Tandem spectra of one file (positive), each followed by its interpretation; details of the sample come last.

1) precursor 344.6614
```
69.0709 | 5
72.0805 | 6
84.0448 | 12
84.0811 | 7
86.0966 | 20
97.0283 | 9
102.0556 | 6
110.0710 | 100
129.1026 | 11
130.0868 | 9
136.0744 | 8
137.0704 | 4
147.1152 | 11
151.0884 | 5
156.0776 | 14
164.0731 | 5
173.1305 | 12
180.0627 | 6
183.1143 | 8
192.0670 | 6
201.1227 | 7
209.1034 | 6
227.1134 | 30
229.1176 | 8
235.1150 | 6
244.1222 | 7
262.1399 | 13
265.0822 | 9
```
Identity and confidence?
Fragments with one fitting formula: 129.1026 C6H13N2O+, 110.0710 C5H8N3+, 97.0283 C5H5O2+, 86.0966 C5H12N+, 84.0811 C5H10N+, 84.0448 C4H6NO+, 72.0805 C4H10N+. Possible markers: 110.0710 (histidine immonium), 86.0966 (leucine or isoleucine immonium). No formula scored well. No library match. Elutes at 2.0 min.

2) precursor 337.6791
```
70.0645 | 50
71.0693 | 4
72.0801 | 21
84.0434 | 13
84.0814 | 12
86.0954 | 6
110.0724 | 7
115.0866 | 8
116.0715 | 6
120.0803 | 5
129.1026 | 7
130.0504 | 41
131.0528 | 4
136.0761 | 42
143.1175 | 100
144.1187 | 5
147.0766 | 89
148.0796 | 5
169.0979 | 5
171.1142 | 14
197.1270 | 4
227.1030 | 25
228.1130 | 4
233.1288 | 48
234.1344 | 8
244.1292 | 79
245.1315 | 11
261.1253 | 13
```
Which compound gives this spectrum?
Fragments with one fitting formula: 129.1026 C6H13N2O+, 120.0803 C8H10N+, 115.0866 C5H11N2O+, 72.0801 C4H10N+, 70.0645 C4H8N+. Possible markers: 70.0645 (proline immonium). No formula scored well. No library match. Elutes at 2.5 min.

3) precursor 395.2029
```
70.0655 | 10 C4H8N+
84.0805 | 8 C5H10N+
85.0284 | 7 C4H5O2+
86.0969 | 15 C5H12N+
102.0554 | 4 C4H8NO2+
110.0718 | 11
116.0704 | 15 C5H10NO2+
120.0671 | 6
128.1065 | 100 C7H14NO+
129.1074 | 7
132.1003 | 7
136.0753 | 10 C8H10NO+
155.0933 | 5
162.0769 | 6
164.1059 | 6 C10H14NO+
183.1507 | 7
187.1455 | 5
197.1282 | 18 C10H17N2O2+
198.1358 | 5
212.1289 | 6
215.1400 | 6
229.1550 | 10 C11H21N2O3+
230.1383 | 20 C11H20NO4+
233.1486 | 15 C10H21N2O4+
257.1494 | 6 C12H21N2O4+
275.1602 | 17 C12H23N2O5+
295.0979 | 6
311.1607 | 10 C15H23N2O5+
```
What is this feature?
Tentative composition C16H31N2O9+. This ion alone may not settle the call. (p = 0.53). Elutes at 2.3 min.

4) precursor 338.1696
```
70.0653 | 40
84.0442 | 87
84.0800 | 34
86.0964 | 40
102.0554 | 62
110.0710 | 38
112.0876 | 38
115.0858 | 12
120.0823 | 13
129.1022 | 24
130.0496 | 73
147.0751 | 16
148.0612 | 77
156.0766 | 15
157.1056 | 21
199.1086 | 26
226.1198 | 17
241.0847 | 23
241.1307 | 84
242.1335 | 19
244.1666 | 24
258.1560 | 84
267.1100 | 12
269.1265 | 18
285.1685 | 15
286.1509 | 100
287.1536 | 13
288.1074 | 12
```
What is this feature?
Fragments with one fitting formula: 156.0766 C6H10N3O2+, 130.0496 C5H8NO3+, 129.1022 C6H13N2O+, 115.0858 C5H11N2O+, 110.0710 C5H8N3+, 102.0554 C4H8NO2+, 86.0964 C5H12N+, 84.0800 C5H10N+, 84.0442 C4H6NO+, 70.0653 C4H8N+. Possible markers: 110.0710 (histidine immonium), 86.0964 (leucine or isoleucine immonium), 84.0800 (lysine or pipecolate immonium). No formula scored well. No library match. Elutes at 2.0 min.

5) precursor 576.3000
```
70.0646 | 16 C4H8N+
101.0719 | 10
110.0715 | 17 C5H8N3+
120.0812 | 13 C8H10N+
155.0929 | 18 C6H11N4O+
183.1474 | 14
195.1120 | 10 C10H15N2O2+
211.1442 | 10 C11H19N2O2+
217.1196 | 57 C10H13N6+
218.1222 | 8
226.1191 | 10
235.1191 | 27 C11H15N4O2+
245.1285 | 15 C14H17N2O2+
249.0969 | 8
251.1498 | 9 C12H19N4O2+
259.1349 | 13
266.1247 | 28 C11H16N5O3+
314.1706 | 100
315.1729 | 20
331.1603 | 23
363.1778 | 31
405.7239 | 12
419.7205 | 17
428.2134 | 35 C18H30N5O7+
429.2200 | 8 C15H33N4O10+
500.2365 | 9
573.3151 | 8
576.2942 | 9 C23H42N7O10+ (precursor)
```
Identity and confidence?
Tentative composition C23H42N7O10+. The call may need more than this one scan. (p = 0.77). Elutes at 2.5 min.

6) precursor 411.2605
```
70.0649 | 10 C4H8N+
72.0809 | 5 C4H10N+
86.0949 | 4
116.0705 | 11 C5H10NO2+
171.1499 | 13
213.1233 | 100 C10H17N2O3+
214.1267 | 8
```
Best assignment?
Likely CC(C)C(N)C(=O)NC(C(=O)N1CCCC1C(=O)N1CCCC1C(=O)O)C(C)C or a close isomer (C20H34N4O5, [M+H]+). (p = 0.74). Elutes at 2.2 min.
Structure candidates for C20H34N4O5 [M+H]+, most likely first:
  0.74 CC(C)C(N)C(=O)NC(C(=O)N1CCCC1C(=O)N1CCCC1C(=O)O)C(C)C
  0.26 something else

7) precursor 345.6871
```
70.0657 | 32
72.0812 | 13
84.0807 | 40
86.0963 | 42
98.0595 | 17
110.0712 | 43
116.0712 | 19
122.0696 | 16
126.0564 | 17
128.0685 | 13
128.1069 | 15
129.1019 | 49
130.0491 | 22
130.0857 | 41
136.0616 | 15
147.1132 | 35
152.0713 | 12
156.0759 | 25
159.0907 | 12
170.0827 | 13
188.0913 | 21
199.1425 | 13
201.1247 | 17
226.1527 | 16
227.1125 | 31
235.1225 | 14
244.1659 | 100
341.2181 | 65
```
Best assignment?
Fragments with one fitting formula: 136.0616 C5H6N5+, 130.0491 C5H8NO3+, 129.1019 C6H13N2O+, 128.1069 C7H14NO+, 110.0712 C5H8N3+, 86.0963 C5H12N+, 84.0807 C5H10N+, 72.0812 C4H10N+, 70.0657 C4H8N+. Possible markers: 110.0712 (histidine immonium), 86.0963 (leucine or isoleucine immonium), 84.0807 (lysine or pipecolate immonium). No formula scored well. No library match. Elutes at 2.1 min.

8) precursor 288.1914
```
69.0706 | 8 C5H9+
70.0643 | 5 C4H8N+
72.0817 | 10
84.0443 | 14 C4H6NO+
84.0798 | 11 C5H10N+
86.0959 | 100 C5H12N+
103.0536 | 6 C8H7+
106.0499 | 7 C3H8NO3+
110.0704 | 16 C5H8N3+
116.0712 | 6 C5H10NO2+
118.0863 | 17 C5H12NO2+
120.0804 | 30 C8H10N+
126.0539 | 5 C6H8NO2+
129.1014 | 36 C6H13N2O+
130.0660 | 4
130.0851 | 5 C6H12NO2+
130.1059 | 9
139.0887 | 5
143.1188 | 15
157.0984 | 8
158.0982 | 7
171.1121 | 5 C8H15N2O2+
175.1077 | 28 C7H15N2O3+
178.1320 | 7
195.1127 | 4 C10H15N2O2+
217.1344 | 7
223.1546 | 9
228.1020 | 8
```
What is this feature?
Likely formula C13H25N3O4 ([M+H]+, ion C13H26N3O4+). This scan alone may not settle the call. (p = 0.87). Elutes at 2.2 min.
Structure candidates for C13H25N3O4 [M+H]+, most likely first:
  0.11 Ile-Gly-Val, CCC(C)C(N)C(=O)NCC(=O)NC(C(=O)O)C(C)C
  0.09 Leu-Gly-Val, CC(C)CC(N)C(=O)NCC(=O)NC(C(=O)O)C(C)C
  0.80 something else

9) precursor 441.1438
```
92.0498 | 12 C6H6N+
93.0562 | 5
94.0651 | 9 C6H8N+
108.0443 | 39 C6H6NO+
122.0610 | 6
124.0867 | 56 C6H10N3+ (piece *Nc1nc(C)cc(C)n1)
125.0899 | 5
127.0386 | 6 C6H7O3+
134.0600 | 7 C8H8NO+
145.0498 | 9
147.0768 | 16 C5H11N2O3+
156.0120 | 20 C6H6NO2S+
160.0759 | 5 C10H10NO+
173.1278 | 6 C8H17N2O2+
186.0328 | 79
188.0298 | 5 C5H6N3O5+
204.0439 | 21
236.0917 | 5 C12H14NO4+
238.1080 | 7
244.1291 | 27 C10H18N3O4+
254.1021 | 42 C12H16NO5+ (piece *c1ccc(NC2OC(CO)C(O)C(O)C2O)cc1)
255.1088 | 5 C10H15N4O4+
256.1176 | 5 C12H18NO5+ (piece *c1ccc(NC2OC(CO)C(O)C(O)C2O)cc1)
270.0990 | 6
279.0932 | 12
318.0646 | 22 C12H16NO7S+ (piece *S(=O)(=O)c1ccc(NC2OC(CO)C(O)C(O)C2O)cc1)
321.1018 | 9 C14H17N4O3S+
441.1432 | 100 C18H25N4O7S+ (precursor)
```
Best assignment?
[M+H]+ of C18H24N4O7S, probably Cc1cc(C)nc(NS(=O)(=O)c2ccc(NC3OC(CO)C(O)C(O)C3O)cc2)n1. (p = 0.76). Elutes at 2.1 min.
Structure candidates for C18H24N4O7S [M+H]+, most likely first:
  0.76 Cc1cc(C)nc(NS(=O)(=O)c2ccc(NC3OC(CO)C(O)C(O)C3O)cc2)n1
  0.24 something else

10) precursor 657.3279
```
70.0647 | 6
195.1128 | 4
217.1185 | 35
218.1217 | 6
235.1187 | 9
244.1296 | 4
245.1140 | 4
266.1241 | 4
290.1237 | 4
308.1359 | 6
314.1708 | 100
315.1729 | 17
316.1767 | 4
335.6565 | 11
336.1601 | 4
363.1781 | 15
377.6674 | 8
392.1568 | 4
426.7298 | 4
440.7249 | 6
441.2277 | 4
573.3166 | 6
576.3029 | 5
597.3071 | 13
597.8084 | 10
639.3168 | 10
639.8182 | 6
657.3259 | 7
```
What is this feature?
Mass differences fit C2H4O2 to 597.3071. Fragments with one fitting formula: 70.0647 C4H8N+. Formula candidates: C37H45N4O7+ (score 0.20, explains 71%). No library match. Elutes at 2.4 min.

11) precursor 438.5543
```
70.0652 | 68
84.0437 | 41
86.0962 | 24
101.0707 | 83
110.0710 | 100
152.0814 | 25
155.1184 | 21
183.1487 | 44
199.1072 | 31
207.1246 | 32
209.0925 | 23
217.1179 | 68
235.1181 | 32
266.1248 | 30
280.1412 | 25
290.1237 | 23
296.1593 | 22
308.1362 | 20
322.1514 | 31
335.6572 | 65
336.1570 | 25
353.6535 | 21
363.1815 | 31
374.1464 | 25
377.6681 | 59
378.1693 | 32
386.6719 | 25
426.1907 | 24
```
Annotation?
Fragments with one fitting formula: 152.0814 C7H10N3O+, 110.0710 C5H8N3+, 101.0707 C4H9N2O+, 86.0962 C5H12N+, 84.0437 C4H6NO+, 70.0652 C4H8N+. Possible markers: 110.0710 (histidine immonium), 86.0962 (leucine or isoleucine immonium), 84.0437 (glutamate or glutamine fragment). No formula scored well. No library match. Elutes at 2.4 min.

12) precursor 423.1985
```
70.0648 | 5 C4H8N+
84.0436 | 7 C4H6NO+
86.0965 | 29 C5H12N+
110.0721 | 7
128.1069 | 100 C7H14NO+
129.1087 | 8
130.0502 | 4 C5H8NO3+
136.0763 | 5 C8H10NO+
144.0664 | 3
147.0782 | 6
148.0591 | 13 C5H10NO4+
164.1058 | 9 C10H14NO+
190.0709 | 8 C7H12NO5+
197.1286 | 5 C10H17N2O2+
212.1304 | 4
218.0900 | 6
227.1070 | 4
230.1382 | 13 C11H20NO4+
239.1369 | 4
244.1300 | 9
261.1446 | 12 C11H21N2O5+
303.1552 | 32 C13H23N2O6+
304.1590 | 3
323.1463 | 3
339.1552 | 11 C16H23N2O6+
```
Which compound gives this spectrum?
[M+H]+ of C17H30N2O10; a weak lead is N-Fructosyl isoleucylglutamate, CCC(C)C(NCC1(O)OCC(O)C(O)C1O)C(=O)NC(CCC(=O)O)C(=O)O or something close to it. Class: Carboxylic acids and derivatives. (p = 0.53). Elutes at 2.2 min.
Structure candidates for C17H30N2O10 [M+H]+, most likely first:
  0.17 N-Fructosyl isoleucylglutamate, CCC(C)C(NCC1(O)OCC(O)C(O)C1O)C(=O)NC(CCC(=O)O)C(=O)O
  0.83 something else

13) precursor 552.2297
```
70.0648 | 8 C4H8N+
136.0756 | 76 C8H10NO+
137.0785 | 9
159.0773 | 10
187.0710 | 7 C7H11N2O4+
203.1025 | 100 C8H15N2O4+
204.1054 | 10
366.1665 | 4
```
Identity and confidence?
[M+H]+ of C24H33N5O10; a weak lead is CC(NC(=O)C(N)CC(=O)O)C(=O)NC(Cc1ccc(O)cc1)C(=O)N1CCCC1C(=O)NC(CO)C(=O)O or something close to it. (p = 0.52). Elutes at 2.0 min.
Structure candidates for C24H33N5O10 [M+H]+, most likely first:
  0.24 CC(NC(=O)C(N)CC(=O)O)C(=O)NC(Cc1ccc(O)cc1)C(=O)N1CCCC1C(=O)NC(CO)C(=O)O
  0.03 NCC(=O)NC(CCC(=O)O)C(=O)NC(Cc1ccc(O)cc1)C(=O)N1CCCC1C(=O)NC(CO)C(=O)O (in silico)
  0.73 something else

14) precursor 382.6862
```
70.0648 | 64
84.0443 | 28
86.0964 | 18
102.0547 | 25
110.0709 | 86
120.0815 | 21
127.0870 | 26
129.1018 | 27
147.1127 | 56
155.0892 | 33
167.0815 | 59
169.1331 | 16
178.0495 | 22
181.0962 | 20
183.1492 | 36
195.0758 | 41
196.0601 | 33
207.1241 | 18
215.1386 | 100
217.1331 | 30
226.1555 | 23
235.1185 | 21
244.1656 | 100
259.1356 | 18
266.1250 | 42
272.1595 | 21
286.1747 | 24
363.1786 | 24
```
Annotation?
Fragments with one fitting formula: 169.1331 C9H17N2O+, 167.0815 C8H11N2O2+, 147.1127 C6H15N2O2+, 129.1018 C6H13N2O+, 127.0870 C6H11N2O+, 110.0709 C5H8N3+, 102.0547 C4H8NO2+, 86.0964 C5H12N+, 84.0443 C4H6NO+, 70.0648 C4H8N+. Possible markers: 110.0709 (histidine immonium), 86.0964 (leucine or isoleucine immonium), 84.0443 (glutamate or glutamine fragment). No formula scored well. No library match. Elutes at 2.3 min.

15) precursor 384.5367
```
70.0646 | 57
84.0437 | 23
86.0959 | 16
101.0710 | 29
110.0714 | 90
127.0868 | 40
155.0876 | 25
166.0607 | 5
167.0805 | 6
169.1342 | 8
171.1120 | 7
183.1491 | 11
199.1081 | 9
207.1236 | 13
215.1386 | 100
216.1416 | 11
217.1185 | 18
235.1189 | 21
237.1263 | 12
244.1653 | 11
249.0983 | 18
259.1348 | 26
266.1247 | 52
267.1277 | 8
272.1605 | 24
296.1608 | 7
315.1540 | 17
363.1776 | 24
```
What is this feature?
Fragments with one fitting formula: 127.0868 C6H11N2O+, 101.0710 C4H9N2O+, 86.0959 C5H12N+, 84.0437 C4H6NO+, 70.0646 C4H8N+. Possible markers: 86.0959 (leucine or isoleucine immonium), 84.0437 (glutamate or glutamine fragment), 70.0646 (proline immonium). No formula scored well. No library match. Elutes at 2.5 min.

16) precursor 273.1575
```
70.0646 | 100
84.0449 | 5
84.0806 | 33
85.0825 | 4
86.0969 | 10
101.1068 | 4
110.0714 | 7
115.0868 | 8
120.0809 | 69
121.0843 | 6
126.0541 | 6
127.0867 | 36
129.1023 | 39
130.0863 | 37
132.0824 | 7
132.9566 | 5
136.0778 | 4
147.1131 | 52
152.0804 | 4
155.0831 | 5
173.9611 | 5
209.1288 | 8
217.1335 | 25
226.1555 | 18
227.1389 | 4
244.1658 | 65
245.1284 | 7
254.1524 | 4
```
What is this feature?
Fragments with one fitting formula: 130.0863 C6H12NO2+, 129.1023 C6H13N2O+, 127.0867 C6H11N2O+, 120.0809 C8H10N+, 115.0868 C5H11N2O+, 86.0969 C5H12N+, 84.0806 C5H10N+, 70.0646 C4H8N+. Possible markers: 120.0809 (phenylalanine immonium), 84.0806 (lysine or pipecolate immonium), 70.0646 (proline immonium). No formula scored well. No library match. Elutes at 2.3 min.

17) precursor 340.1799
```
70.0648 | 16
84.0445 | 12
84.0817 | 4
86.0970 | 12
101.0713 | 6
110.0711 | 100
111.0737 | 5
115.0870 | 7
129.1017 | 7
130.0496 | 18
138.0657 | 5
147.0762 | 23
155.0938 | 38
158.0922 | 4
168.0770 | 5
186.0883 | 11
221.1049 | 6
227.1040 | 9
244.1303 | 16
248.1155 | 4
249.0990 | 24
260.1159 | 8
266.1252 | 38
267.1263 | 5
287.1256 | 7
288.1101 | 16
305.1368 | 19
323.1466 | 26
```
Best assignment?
Reads as metal adduct ion. (p = 0.62). Elutes at 2.1 min.

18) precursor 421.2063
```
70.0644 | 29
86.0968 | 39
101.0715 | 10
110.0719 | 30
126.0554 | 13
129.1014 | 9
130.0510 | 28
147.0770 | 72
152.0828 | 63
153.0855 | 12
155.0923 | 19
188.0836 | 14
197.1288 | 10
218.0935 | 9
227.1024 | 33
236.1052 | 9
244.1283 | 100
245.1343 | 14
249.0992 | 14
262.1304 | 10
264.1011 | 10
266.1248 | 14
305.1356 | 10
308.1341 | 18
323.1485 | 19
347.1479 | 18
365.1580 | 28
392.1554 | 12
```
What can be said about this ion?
Fragments with one fitting formula: 155.0923 C6H11N4O+, 126.0554 C6H8NO2+, 86.0968 C5H12N+, 70.0644 C4H8N+. Possible markers: 86.0968 (leucine or isoleucine immonium), 70.0644 (proline immonium). No formula scored well. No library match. Elutes at 2.3 min.

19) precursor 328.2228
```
69.0686 | 6
70.0650 | 14 C4H8N+
72.0802 | 27 C4H10N+
84.0435 | 3
84.0807 | 6 C5H10N+
86.0962 | 100 C5H12N+
87.0998 | 5
110.0715 | 16 C5H8N3+
116.0702 | 92 C5H10NO2+
117.0735 | 4
120.0826 | 5
129.1024 | 5 C6H13N2O+
136.0763 | 6 C8H10NO+
148.0602 | 4
156.0771 | 5 C6H10N3O2+
157.1003 | 3
185.1648 | 89 C10H21N2O+
186.1688 | 5
195.1125 | 3
213.1600 | 8 C11H21N2O2+
229.1554 | 9
235.1197 | 3
```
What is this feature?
[M+H]+ of C16H29N3O4; a weak lead is Leu-Val-Pro, CC(C)CC(N)C(=O)NC(C(=O)N1CCCC1C(=O)O)C(C)C or something close to it. (p = 0.52). Elutes at 2.2 min.
Structure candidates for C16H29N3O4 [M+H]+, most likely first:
  0.10 Ile-Val-Pro, CCC(C)C(N)C(=O)NC(C(=O)N1CCCC1C(=O)O)C(C)C
  0.08 Val-Ile-Pro, CCC(C)C(NC(=O)C(N)C(C)C)C(=O)N1CCCC1C(=O)O
  0.06 Leu-Val-Pro, CC(C)CC(N)C(=O)NC(C(=O)N1CCCC1C(=O)O)C(C)C
  0.04 Val-Leu-Pro, CC(C)CC(NC(=O)C(N)C(C)C)C(=O)N1CCCC1C(=O)O
  0.72 something else

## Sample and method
MS platform: impact
Run details: medium: LB; run type: medium control; setting: static 24-well plate, 37 C; time: 72 h
Title: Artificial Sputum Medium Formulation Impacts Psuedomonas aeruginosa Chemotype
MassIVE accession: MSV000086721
